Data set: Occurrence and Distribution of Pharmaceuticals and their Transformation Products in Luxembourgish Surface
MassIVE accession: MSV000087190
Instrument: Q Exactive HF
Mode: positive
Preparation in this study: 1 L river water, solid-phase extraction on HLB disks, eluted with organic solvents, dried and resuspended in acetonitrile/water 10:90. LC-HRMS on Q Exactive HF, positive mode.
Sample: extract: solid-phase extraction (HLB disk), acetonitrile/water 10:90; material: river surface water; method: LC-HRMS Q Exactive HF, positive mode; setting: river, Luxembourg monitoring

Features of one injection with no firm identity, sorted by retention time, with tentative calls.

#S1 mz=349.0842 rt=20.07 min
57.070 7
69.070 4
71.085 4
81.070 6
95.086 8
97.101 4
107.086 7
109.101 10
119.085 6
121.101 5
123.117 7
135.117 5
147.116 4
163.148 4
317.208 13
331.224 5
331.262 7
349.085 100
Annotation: Low-mass fragments fit 109.101 C8H13+, 107.086 C8H11+, 95.086 C7H11+. Formula: undetermined. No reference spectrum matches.

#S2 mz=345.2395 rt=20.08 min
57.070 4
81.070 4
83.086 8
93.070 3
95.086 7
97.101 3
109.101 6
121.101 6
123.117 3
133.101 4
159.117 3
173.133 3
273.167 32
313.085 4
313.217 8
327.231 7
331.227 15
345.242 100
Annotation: Low-mass fragments fit 109.101 C8H13+, 95.086 C7H11+, 83.086 C6H11+. Formula: undetermined. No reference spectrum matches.

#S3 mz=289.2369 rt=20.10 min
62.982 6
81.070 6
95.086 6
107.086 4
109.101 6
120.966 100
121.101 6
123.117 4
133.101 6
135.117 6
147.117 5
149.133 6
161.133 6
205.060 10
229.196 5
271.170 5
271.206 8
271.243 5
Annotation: Best ion formula, uncertain: C16H33O4+. This spectrum alone may not be enough to confirm it.

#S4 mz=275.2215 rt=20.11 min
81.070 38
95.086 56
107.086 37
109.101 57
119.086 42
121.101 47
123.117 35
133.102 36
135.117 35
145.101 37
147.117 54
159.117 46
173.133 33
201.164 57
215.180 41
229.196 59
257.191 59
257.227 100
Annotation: Best ion formula, uncertain: C15H31O4+. This spectrum alone may not be enough to confirm it.

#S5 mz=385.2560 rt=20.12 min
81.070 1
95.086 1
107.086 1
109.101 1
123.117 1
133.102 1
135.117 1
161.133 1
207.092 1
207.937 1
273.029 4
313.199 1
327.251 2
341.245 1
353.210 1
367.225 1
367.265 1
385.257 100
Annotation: C19H38NaO6+; most likely C19H38O6 as [M+Na]+. No structure assigned. This ion alone may not settle the call.

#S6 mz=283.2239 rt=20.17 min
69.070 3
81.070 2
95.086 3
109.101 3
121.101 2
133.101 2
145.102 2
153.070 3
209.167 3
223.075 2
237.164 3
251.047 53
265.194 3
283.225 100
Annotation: Low-mass fragments fit 69.070 C5H9+. Formula: undetermined. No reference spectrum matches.

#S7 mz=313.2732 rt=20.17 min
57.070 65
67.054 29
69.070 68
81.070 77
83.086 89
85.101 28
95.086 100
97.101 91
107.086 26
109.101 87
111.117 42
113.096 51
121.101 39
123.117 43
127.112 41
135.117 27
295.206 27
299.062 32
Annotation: Assigned ions: 97.101 C7H13+, 95.086 C7H11+. C19H37O3+; most likely C19H36O3 as [M+H]+. No structure assigned. Class: Fatty Acyls.

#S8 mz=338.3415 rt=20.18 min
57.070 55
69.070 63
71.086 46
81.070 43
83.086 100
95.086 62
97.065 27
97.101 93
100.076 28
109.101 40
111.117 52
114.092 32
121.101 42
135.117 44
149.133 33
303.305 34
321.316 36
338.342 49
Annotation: Losses from the precursor: NH3 to 321.316, H2O + NH3 to 303.305. Assigned ions: 111.117 C8H15+, 97.101 C7H13+, 95.086 C7H11+, 83.086 C6H11+, 69.070 C5H9+, 57.070 C4H9+. C22H44NO+; most likely C22H43NO as [M+H]+. No structure assigned. Class: Fatty Acyls.
